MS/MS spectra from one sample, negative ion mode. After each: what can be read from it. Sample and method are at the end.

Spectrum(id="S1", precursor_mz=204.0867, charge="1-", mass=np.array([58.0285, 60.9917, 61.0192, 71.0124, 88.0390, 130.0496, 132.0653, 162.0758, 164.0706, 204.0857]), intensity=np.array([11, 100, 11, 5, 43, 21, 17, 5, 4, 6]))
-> Ion formula probably C8H14NO5-. The call may need more than this one scan. Observed at 277 s. Energy setting: 35.

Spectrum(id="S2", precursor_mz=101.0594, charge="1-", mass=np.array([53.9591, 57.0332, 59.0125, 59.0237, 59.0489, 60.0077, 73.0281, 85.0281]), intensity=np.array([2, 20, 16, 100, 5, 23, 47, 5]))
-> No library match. No formula scored well. Neutral losses: C2H4 to 73.0281. The spectrum may be mixed. Observed at 299 s. Energy setting: 35.

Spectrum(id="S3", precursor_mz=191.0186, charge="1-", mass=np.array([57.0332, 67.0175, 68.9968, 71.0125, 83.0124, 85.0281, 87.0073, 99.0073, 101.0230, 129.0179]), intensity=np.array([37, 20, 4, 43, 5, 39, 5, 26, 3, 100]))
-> Ion formula C6H7O7-; adduct and structure open. Observed at 327 s. Energy setting: 35.

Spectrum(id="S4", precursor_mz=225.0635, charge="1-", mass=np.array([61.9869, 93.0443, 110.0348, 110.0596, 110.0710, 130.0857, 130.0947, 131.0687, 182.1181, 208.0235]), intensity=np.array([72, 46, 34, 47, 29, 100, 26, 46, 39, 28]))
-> Ion formula C11H10N2NaO2-; adduct and structure open. Another ion of the same compound would help confirm this. Some main peaks are unassigned, so the spectrum may be mixed. Observed at 296 s. Energy setting: 35.

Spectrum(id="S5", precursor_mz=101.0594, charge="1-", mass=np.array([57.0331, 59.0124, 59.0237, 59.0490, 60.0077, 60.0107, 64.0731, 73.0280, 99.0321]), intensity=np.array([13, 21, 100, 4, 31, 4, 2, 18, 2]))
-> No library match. No formula scored well. The spectrum may be mixed. Observed at 324 s. Energy setting: 35.

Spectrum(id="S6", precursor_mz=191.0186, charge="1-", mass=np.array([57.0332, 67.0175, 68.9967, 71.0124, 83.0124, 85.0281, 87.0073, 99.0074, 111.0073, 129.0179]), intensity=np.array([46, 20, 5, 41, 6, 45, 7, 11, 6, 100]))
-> Ion formula C6H7O7-; adduct and structure open. Observed at 299 s. Energy setting: 35.

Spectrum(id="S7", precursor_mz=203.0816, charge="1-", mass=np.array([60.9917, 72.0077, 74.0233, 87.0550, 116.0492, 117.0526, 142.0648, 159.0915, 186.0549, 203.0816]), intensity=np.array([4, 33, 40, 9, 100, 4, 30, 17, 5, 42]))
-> Ion formula probably C11H11N2O2-. The call may need more than this one scan. Observed at 296 s. Energy setting: 35.

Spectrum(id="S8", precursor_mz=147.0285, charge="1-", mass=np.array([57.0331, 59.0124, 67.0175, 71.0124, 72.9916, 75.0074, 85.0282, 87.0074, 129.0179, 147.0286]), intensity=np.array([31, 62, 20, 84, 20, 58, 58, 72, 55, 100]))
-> Ion formula C5H7O5-; adduct and structure open. Observed at 336 s. Energy setting: 35.

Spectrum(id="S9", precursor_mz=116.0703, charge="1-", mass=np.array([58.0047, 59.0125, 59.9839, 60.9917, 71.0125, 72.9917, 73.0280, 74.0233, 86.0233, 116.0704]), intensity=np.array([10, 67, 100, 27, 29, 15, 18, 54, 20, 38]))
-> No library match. No formula scored well. Neutral losses: C3H6 to 74.0233, C2H7N to 71.0125. Observed at 290 s. Energy setting: 35.

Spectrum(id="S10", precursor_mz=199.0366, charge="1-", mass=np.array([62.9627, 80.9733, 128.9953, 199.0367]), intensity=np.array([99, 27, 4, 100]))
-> Ion formula probably C5H12O6P-. Observed at 331 s. Energy setting: 35.

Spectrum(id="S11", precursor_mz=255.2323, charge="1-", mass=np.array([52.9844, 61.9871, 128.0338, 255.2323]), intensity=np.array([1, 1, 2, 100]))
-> Ion formula C16H31O2-; adduct and structure open. Observed at 280 s. Energy setting: 35.

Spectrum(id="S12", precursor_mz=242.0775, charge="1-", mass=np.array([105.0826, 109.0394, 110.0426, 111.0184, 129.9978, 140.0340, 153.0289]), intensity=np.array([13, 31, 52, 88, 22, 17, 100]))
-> Ion C9H12N3O5-, likely [M-H]- of C9H13N3O5; structure open. Some main peaks are unassigned, so the spectrum may be mixed. Observed at 315 s. Energy setting: 35.

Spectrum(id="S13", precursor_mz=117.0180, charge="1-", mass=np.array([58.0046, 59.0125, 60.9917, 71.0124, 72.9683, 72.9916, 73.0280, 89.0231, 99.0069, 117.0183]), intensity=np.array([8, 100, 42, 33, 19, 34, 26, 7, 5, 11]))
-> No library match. No formula scored well. Neutral losses: CO2 to 73.0280, CH2O2 to 71.0124. Observed at 318 s. Energy setting: 35.

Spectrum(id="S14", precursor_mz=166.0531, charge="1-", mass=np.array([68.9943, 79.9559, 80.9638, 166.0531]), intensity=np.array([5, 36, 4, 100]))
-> Likely inorganic or metal-containing ion. This scan alone may not settle the call. Observed at 321 s. Energy setting: 35.

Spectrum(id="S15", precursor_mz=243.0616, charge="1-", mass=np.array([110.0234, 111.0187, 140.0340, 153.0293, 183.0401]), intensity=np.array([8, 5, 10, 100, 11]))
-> Ion formula C9H11N2O6-; adduct and structure open. Observed at 334 s. Energy setting: 35.

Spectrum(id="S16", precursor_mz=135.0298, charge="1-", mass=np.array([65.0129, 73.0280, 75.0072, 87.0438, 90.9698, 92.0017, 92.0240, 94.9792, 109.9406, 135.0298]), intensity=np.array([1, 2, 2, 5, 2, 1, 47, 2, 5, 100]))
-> Ion formula C4H7O5-; adduct and structure open. Another ion of the same compound would help confirm this. Observed at 287 s. Energy setting: 35.

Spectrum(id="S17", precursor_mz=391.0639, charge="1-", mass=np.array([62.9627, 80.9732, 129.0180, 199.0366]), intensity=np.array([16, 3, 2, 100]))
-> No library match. Ranked ion formulas (unconfirmed): C12H16N4O9P-, score 0.32. Observed at 315 s. Energy setting: 35.

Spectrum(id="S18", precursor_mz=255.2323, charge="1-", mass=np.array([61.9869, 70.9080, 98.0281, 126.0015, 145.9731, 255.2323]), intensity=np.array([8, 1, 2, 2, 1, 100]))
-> Ion formula C16H31O2-; adduct and structure open. Observed at 305 s. Energy setting: 35.

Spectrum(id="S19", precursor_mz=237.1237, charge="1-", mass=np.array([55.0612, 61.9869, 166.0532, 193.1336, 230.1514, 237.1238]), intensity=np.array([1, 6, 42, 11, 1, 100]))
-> Ion formula probably C12H17N2O3-. This scan alone may not settle the call. Observed at 309 s. Energy setting: 35.

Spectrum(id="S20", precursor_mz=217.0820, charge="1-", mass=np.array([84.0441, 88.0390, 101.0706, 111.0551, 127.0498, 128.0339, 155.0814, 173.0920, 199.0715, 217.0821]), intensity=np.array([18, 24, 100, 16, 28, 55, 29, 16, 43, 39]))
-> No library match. No formula scored well. Neutral losses: H2O to 199.0715, CO2 to 173.0920, C5H7NO3 to 88.0390. Observed at 299 s. Energy setting: 35.

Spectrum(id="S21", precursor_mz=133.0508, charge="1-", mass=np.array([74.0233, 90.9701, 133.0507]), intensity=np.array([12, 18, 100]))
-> Ion formula probably C5H9O4-. This scan alone may not settle the call. Observed at 324 s. Energy setting: 35.

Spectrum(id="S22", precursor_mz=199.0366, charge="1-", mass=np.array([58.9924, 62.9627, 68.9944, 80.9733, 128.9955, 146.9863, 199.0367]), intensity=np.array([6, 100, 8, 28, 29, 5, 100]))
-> Ion formula probably C5H12O6P-. Observed at 306 s. Energy setting: 35.

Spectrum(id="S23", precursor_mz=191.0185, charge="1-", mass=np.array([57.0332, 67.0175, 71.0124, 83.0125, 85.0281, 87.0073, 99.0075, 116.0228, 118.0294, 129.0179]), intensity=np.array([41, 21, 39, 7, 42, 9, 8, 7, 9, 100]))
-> Ion formula C6H7O7-; adduct and structure open. Observed at 274 s. Energy setting: 35.

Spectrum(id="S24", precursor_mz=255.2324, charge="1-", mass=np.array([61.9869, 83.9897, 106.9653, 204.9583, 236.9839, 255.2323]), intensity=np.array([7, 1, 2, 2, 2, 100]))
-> Ion formula C16H31O2-; adduct and structure open. Observed at 330 s. Energy setting: 35.

Spectrum(id="S25", precursor_mz=267.0729, charge="1-", mass=np.array([135.0298, 267.0729]), intensity=np.array([100, 17]), ann=["C4H7O5- (C6H4N4 lost)", "precursor"])
-> [M-H]- of C10H12N4O5, probably Inosine, O=c1nc[nH]c2c1ncn2C1OC(CO)C(O)C1O. Observed at 302 s. Energy setting: 35.
Chance of each structure for C10H12N4O5 [M-H]-: Inosine, O=c1nc[nH]c2c1ncn2C1OC(CO)C(O)C1O, p=0.74; Allopurinol riboside, OCC1OC(n2ncc3c(O)ncnc32)C(O)C1O, p=0.06; none of these, p=0.20

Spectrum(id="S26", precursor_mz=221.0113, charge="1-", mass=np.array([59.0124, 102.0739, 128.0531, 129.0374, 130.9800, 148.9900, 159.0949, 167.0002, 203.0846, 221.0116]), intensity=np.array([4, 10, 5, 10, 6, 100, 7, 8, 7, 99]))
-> Likely metal adduct ion. Observed at 277 s. Energy setting: 35.

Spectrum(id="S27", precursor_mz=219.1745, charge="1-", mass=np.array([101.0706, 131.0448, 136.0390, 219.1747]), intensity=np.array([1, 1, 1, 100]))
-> Ion formula probably C15H23O-. Observed at 309 s. Energy setting: 35.

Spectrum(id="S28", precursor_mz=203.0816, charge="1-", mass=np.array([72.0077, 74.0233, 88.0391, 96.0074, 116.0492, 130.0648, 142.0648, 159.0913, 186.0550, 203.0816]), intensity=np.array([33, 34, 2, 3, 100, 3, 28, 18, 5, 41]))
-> Ion formula probably C11H11N2O2-. The call may need more than this one scan. Observed at 321 s. Energy setting: 35.

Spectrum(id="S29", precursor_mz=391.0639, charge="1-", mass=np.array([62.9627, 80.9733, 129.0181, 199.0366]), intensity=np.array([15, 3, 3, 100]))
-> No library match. Ranked ion formulas (unconfirmed): C12H16N4O9P-, score 0.16. Observed at 340 s. Energy setting: 35.

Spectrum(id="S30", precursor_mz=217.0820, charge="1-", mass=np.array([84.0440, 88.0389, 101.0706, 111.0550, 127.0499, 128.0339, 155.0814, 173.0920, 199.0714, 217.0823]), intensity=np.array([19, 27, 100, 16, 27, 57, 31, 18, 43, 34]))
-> Ion formula probably C8H13N2O5-. The call may need more than this one scan. Observed at 274 s. Energy setting: 35.

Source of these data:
Source: Mus musculus
Instrument: Thermo Q Exactive Orbitrap
Health: diabetic pregnancy (hyperglycemic)
Treatment: 13C-glucose infusion of dam for 3 hours
Genotype: Akita diabetic dam
Material: fetal brain
Time: embryonic day 18
Sample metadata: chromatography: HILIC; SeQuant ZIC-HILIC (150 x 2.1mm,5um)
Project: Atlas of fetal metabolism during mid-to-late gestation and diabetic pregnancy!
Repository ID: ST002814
